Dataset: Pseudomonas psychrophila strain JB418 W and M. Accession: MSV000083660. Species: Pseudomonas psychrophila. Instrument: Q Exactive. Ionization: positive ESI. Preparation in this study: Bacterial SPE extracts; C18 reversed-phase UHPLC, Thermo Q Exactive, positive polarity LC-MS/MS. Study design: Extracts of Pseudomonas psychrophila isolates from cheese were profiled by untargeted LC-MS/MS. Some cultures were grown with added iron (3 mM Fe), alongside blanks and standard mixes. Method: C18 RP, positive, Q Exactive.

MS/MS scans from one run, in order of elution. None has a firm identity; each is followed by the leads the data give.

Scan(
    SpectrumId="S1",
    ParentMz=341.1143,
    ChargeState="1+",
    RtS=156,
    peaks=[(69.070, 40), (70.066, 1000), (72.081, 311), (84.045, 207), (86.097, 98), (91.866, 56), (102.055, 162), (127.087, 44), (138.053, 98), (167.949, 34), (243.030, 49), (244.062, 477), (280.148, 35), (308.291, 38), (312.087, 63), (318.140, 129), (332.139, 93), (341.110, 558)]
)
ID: By mass alone: 102.055 C4H8NO2+, 86.097 C5H12N+, 84.045 C4H6NO+, 72.081 C4H10N+, 70.066 C4H8N+.

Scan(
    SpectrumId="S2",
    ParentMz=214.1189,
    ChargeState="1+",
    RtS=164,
    peaks=[(55.055, 39), (70.029, 10), (72.081, 1000, "C4H10N+"), (73.084, 22), (82.065, 37), (85.040, 11), (86.097, 11), (87.056, 150, "C3H7N2O+"), (96.081, 31), (98.024, 91, "C4H4NO2+"), (99.092, 30), (115.050, 21), (124.076, 57, "C7H10NO+"), (127.087, 397, "C6H11N2O+"), (141.102, 423, "C7H13N2O+"), (142.106, 15), (169.097, 228, "C8H13N2O2+"), (186.124, 278, "C8H16N3O2+")]
)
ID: Composition C9H16N3O3+; not identified further. Class: Carboxylic acids and derivatives.
Chance of each structure: Asn-Val, CC(C)C(NC(=O)C(N)CC(N)=O)C(=O)O as [M+H-H2O]+, p=22% | 2-[(2S,5S)-3,6-dioxo-5-propan-2-ylpiperazin-2-yl]acetamide, CC(C)C1NC(=O)C(CC(N)=O)NC1=O as [M+H]+ (in silico), p=13% | not listed, p=65%

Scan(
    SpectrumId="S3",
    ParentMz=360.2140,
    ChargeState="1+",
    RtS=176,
    peaks=[(60.045, 300, "C2H6NO+"), (62.095, 40), (84.045, 57, "C4H6NO+"), (86.097, 966, "C5H12N+"), (91.865, 70), (110.071, 75, "C5H8N3+"), (116.087, 44), (123.042, 43), (126.055, 56, "C6H8NO2+"), (154.049, 46), (155.119, 79, "C8H15N2O+"), (201.123, 1000, "C9H17N2O3+"), (229.118, 114, "C10H17N2O4+"), (263.177, 50), (277.210, 54), (284.243, 49), (311.787, 45), (327.122, 71)]
)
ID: Likely formula C16H29N3O6 ([M+H]+, ion C16H30N3O6+). A better scan would help confirm this.

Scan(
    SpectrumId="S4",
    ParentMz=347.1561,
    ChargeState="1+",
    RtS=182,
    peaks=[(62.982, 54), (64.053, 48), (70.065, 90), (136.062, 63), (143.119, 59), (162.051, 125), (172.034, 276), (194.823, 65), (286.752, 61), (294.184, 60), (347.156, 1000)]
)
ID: By mass alone: 136.062 C5H6N5+, 70.065 C4H8N+.

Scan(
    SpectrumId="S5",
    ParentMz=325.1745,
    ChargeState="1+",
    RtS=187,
    peaks=[(86.097, 42, "C5H12N+"), (113.022, 58, "C3H6NaO3+"), (154.084, 67, "C6H13NNaO2+"), (204.012, 100), (212.090, 612, "C8H15NNaO4+"), (280.785, 40), (316.831, 45), (325.174, 1000, "precursor")]
)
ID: Ion formula probably C14H26N2NaO5+. A better scan would help confirm this.

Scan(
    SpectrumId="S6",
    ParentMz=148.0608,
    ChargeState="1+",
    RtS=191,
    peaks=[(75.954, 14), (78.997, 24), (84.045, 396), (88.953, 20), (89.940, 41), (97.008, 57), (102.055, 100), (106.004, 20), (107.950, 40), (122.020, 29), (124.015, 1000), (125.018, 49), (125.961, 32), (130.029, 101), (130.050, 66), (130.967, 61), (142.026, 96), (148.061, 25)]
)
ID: Composition C5H10NO4+; not identified further. Some main peaks are unassigned, so the spectrum may be mixed.

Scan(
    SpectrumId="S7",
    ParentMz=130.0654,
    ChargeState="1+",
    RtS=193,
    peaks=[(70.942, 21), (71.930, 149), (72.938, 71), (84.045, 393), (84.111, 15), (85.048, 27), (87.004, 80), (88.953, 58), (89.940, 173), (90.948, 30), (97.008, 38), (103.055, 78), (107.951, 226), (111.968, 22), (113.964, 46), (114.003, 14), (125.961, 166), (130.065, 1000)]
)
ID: Ion formula probably C9H8N+. Some main peaks are unassigned, so the spectrum may be mixed.

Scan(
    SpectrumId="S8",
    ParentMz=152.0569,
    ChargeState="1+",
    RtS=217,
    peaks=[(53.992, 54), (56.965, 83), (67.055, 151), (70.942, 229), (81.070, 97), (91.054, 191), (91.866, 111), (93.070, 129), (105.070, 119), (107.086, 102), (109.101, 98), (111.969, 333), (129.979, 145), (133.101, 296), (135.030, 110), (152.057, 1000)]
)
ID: Ion formula probably C5H6N5O+. The call may need more than this one scan. Some main peaks are unassigned, so the spectrum may be mixed.

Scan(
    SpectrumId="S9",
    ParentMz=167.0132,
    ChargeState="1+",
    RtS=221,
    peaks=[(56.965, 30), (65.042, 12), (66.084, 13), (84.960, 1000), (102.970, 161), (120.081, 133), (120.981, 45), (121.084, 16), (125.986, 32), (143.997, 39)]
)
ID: Likely calcium adduct ion: CaC5H7N2O2+.

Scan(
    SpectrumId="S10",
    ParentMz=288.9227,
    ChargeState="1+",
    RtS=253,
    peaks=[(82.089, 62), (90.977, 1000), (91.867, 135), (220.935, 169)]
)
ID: Reads as inorganic or metal-containing ion.

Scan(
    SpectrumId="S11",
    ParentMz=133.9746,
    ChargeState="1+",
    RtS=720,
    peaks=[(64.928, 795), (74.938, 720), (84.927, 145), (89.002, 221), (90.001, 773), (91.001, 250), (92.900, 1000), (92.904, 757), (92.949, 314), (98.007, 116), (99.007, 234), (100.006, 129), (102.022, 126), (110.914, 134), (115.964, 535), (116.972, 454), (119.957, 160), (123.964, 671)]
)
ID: Reads as inorganic or metal-containing ion.

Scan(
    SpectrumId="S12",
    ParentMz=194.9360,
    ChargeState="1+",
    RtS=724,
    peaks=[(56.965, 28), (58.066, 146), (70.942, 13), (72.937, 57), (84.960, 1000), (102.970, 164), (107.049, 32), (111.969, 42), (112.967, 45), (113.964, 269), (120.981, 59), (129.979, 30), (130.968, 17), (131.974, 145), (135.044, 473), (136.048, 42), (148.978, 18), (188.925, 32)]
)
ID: Reads as inorganic or metal-containing ion.
